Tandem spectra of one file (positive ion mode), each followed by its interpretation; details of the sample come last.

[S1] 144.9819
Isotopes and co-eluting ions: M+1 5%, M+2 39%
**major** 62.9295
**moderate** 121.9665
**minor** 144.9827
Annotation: Likely inorganic or metal-containing ion. Retention time: 224 s. Energy setting: 53.

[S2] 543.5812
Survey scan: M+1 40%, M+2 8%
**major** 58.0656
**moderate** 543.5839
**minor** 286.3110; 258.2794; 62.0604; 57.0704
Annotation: Unassigned. Retention time: 224 s. Energy setting: 53.

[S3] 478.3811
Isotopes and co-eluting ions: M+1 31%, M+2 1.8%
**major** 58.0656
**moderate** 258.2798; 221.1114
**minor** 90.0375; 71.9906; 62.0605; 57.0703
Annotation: Candidate ion formulas, none certain: C28H52N3OS+ 0.16. Retention time: 228 s. Energy setting: 53.

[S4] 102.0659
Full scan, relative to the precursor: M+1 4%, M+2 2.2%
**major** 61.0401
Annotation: The ion is C3H8N3O+. A better scan would help confirm this. Retention time: 228 s. Energy setting: 53.

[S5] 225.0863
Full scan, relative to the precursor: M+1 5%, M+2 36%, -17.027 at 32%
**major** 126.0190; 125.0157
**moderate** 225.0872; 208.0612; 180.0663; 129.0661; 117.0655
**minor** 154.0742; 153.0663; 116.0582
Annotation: The ion is C12H15ClNO+. What was isolated is the M+1 isotope of that ion. Retention time: 228 s. Energy setting: 53.

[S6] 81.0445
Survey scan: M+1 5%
**major** 81.0451 [precursor]; 54.0344 [C3H4N+ loss of HCN]
**moderate** 53.9979
**minor** 75.6745; 72.8670
Annotation: Ion C4H5N2+, likely [M+H]+ of C4H4N2; structure open. Retention time: 230 s. Energy setting: 53.
Possible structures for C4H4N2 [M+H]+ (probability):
- Pyrimidine, c1cncnc1, p=0.29
- Pyridazine, c1ccnnc1, p=0.07
- Pyrazine, c1cnccn1, p=0.07
- not listed, p=0.57

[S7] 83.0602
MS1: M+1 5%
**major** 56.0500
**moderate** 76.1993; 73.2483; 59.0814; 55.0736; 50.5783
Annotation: Ion C4H7N2+, likely [M+H]+ of C4H6N2; structure open. Some main peaks are unassigned, so the spectrum may be mixed. Retention time: 230 s. Energy setting: 53.

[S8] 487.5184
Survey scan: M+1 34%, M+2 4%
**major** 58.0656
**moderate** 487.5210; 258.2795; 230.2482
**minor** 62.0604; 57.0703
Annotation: Unassigned. Retention time: 231 s. Energy setting: 53.

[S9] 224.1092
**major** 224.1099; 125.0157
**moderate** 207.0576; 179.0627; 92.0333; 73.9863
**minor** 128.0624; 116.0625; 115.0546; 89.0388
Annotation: Unassigned. The spectrum may be mixed. Retention time: 231 s. Energy setting: 53.

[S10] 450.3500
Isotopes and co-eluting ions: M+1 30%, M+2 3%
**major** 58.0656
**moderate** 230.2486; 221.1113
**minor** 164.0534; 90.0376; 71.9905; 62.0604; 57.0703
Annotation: Candidate ion formulas, none certain: C26H48N3OS+ 0.55. The first would be C26H47N3OS as [M+H]+. Assuming C26H48N3OS+: peaks explained: 230.2486 C14H32NO+, 221.1113 C12H17N2S+, 164.0534 C9H10NS+, 90.0376 C3H8NS+, 71.9905 C2H2NS+, 62.0604 C2H8NO+, 58.0656 C3H8N+, 57.0703 C4H9+. Retention time: 231 s. Energy setting: 53.

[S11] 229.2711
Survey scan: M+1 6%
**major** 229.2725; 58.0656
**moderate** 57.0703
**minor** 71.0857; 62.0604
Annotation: The ion is C15H34N+. What was isolated is the M+1 isotope of that ion. Retention time: 231 s. Energy setting: 53.

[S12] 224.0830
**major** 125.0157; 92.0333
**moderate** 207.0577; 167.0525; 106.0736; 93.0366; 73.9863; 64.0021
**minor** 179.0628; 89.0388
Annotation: Ion formula probably C12H15ClNO+. The spectrum may be mixed. Retention time: 234 s. Energy setting: 53.

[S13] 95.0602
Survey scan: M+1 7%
**major** 54.0344 [C3H4N+ loss of C2H3N]
**minor** 91.9524
Annotation: The ion is C5H7N2+. Retention time: 234 s. Energy setting: 53.

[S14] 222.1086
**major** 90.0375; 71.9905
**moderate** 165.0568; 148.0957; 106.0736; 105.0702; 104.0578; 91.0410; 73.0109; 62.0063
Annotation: Unassigned. The spectrum may be mixed. Retention time: 234 s. Energy setting: 53.

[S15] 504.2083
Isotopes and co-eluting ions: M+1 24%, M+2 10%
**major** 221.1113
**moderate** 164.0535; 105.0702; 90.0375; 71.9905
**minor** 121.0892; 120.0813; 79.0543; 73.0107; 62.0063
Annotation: No confident match or formula. Retention time: 234 s. Energy setting: 53.

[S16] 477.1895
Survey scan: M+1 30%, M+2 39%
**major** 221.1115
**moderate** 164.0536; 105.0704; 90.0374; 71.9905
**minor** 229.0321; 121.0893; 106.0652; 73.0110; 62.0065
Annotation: Candidate ion formulas, none certain: C20H33N2O9S+ 0.66. Assuming C20H33N2O9S+: assigned ions: 229.0321 C13H9O2S+, 221.1115 C12H17N2S+, 164.0536 C9H10NS+, 106.0652 C7H8N+, 105.0704 C8H9+, 90.0374 C3H8NS+, 73.0110 C3H5S+, 71.9905 C2H2NS+, 62.0065 CH4NS+. Retention time: 237 s. Energy setting: 53.

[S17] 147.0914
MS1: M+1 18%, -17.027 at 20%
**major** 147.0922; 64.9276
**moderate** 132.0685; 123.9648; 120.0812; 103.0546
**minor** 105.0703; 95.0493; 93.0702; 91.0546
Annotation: Ion formula probably C9H11N2+. Retention time: 238 s. Energy setting: 53.

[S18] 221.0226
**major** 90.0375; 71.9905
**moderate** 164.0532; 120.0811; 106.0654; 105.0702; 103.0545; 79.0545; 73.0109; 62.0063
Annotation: Unassigned. The spectrum may be mixed. Retention time: 238 s. Energy setting: 53.

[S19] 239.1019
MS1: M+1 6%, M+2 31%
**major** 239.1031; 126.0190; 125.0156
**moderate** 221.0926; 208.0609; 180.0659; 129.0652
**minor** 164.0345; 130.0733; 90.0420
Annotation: The ion is C13H17ClNO+. What was isolated is the M+1 isotope of that ion. Retention time: 240 s. Energy setting: 53.

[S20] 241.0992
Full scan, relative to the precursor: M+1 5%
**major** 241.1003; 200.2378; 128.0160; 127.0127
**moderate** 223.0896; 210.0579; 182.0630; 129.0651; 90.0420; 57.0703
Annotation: Ion formula probably C11H15N2O4+. What was isolated is the M+2 isotope of that ion. Retention time: 240 s. Energy setting: 53.

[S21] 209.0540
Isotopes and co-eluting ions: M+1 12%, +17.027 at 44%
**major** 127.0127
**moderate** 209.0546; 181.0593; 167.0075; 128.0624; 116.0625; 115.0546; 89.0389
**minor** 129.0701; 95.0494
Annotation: Ion formula probably C12H12ClO+. What was isolated is the M+2 isotope of that ion. Retention time: 241 s. Energy setting: 53.

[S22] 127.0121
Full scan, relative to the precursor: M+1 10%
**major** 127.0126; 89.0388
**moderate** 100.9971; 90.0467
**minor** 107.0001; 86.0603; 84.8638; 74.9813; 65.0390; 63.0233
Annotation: The ion is C7H6Cl+. What was isolated is the M+2 isotope of that ion. Retention time: 241 s. Energy setting: 53.

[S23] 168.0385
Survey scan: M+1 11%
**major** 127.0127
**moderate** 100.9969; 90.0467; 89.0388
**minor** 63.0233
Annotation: The ion is C9H9ClN+. What was isolated is the M+2 isotope of that ion. Retention time: 241 s. Energy setting: 53.

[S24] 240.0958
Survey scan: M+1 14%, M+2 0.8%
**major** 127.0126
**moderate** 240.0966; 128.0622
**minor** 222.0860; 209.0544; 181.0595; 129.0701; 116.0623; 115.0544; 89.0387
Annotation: The ion is C13H17ClNO+. What was isolated is the M+2 isotope of that ion. Retention time: 243 s. Energy setting: 53.

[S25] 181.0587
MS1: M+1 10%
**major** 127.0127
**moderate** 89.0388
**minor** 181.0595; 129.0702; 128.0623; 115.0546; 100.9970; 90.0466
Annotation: The ion is C11H12Cl+. What was isolated is the M+2 isotope of that ion. Retention time: 244 s. Energy setting: 53.

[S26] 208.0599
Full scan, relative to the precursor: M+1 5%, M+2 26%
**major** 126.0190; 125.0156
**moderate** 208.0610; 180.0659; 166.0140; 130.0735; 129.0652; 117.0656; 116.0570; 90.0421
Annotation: The ion is C12H12ClO+. What was isolated is the M+1 isotope of that ion. Retention time: 244 s. Energy setting: 53.

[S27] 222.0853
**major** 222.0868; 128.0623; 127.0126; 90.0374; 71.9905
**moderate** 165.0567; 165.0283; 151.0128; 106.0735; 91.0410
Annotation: The ion is C13H15ClN+. What was isolated is the M+2 isotope of that ion. The spectrum may be mixed. Retention time: 244 s. Energy setting: 53.

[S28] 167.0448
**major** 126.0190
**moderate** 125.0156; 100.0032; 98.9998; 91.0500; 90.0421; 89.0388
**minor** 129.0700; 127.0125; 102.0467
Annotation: The ion is C9H9ClN+. What was isolated is the M+1 isotope of that ion. Retention time: 244 s. Energy setting: 53.

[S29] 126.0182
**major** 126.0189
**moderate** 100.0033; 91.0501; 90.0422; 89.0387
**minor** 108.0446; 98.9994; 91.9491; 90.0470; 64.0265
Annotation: The ion is C7H6Cl+. What was isolated is the M+1 isotope of that ion. Retention time: 244 s. Energy setting: 53.

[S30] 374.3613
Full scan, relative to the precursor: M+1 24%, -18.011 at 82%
**major** 374.3637 [precursor]
**moderate** 312.3265 [C20H42NO+ loss of C2H6O2]; 102.0916 [C5H12NO+]; 88.0759 [C4H10NO+]; 70.0654 [C4H8N+]; 57.0703 [C4H9+]
**minor** 85.1014 [C6H13+]; 71.0858 [C5H11+]; 58.0656 [C3H8N+]; 55.0546 [C4H7+]
Annotation: Tentatively 2-[hexadecyl-[2-(2-hydroxyethoxy)ethyl]amino]ethanol, CCCCCCCCCCCCCCCCN(CCO)CCOCCO or a related isomer (C22H47NO3, [M+H]+). Retention time: 247 s. Energy setting: 53.
Possible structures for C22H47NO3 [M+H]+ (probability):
- 2-[hexadecyl-[2-(2-hydroxyethoxy)ethyl]amino]ethanol, CCCCCCCCCCCCCCCCN(CCO)CCOCCO, p=0.59
- not listed, p=0.41

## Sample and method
Sample origin: Rattus norvegicus
Instrument: Thermo Q Exactive Orbitrap
Preparation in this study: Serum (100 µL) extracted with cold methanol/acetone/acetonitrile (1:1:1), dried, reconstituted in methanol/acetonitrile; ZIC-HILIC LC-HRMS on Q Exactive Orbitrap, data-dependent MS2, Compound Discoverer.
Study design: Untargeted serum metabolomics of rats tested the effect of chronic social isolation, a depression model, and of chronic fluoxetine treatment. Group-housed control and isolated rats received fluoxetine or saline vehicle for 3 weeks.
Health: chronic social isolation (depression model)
Treatment: vehicle (saline)
Time: 3 weeks treatment
Material: serum
Title: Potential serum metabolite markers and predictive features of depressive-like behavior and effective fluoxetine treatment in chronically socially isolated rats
